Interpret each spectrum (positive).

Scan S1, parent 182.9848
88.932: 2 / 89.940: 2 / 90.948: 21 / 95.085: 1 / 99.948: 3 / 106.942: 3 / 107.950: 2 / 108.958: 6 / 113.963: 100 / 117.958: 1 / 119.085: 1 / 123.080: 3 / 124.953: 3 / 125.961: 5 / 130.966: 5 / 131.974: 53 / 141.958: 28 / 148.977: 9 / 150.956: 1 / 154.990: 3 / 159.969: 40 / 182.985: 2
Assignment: Likely iron adduct ion: FeC5H7N2O2+. (p = 0.91). Elutes at 223 s.

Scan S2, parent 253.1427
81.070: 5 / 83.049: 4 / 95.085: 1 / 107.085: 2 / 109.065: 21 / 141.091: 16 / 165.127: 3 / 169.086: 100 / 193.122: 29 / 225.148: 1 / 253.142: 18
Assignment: Likely formula C14H20O4 ([M+H]+, ion C14H21O4+). (p = 0.80). Elutes at 227 s.
Annotated peaks: m/z 253.142 precursor | m/z 193.122 C12H17O2+ loss of C2H4O2 | m/z 169.086 C9H13O3+ loss of C5H8O | m/z 141.091 C8H13O2+ | m/z 109.065 C7H9O+ | m/z 81.070 C6H9+

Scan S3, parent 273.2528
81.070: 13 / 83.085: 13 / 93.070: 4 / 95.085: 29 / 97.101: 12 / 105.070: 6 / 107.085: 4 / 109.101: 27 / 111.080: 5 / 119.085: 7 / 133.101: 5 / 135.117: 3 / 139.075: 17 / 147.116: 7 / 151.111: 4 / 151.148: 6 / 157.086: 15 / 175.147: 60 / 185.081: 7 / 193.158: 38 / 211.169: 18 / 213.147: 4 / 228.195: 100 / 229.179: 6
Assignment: Precursor loses C2H7N to 228.195. No confident formula. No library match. Elutes at 226 s.

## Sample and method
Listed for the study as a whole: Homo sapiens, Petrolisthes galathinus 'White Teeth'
MS platform: Q Exactive
Study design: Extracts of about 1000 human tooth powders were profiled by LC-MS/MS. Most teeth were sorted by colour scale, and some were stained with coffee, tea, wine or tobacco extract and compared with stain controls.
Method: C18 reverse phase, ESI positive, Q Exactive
Extract: methanol-water (1:1)
Project: phase2 1000 teeth
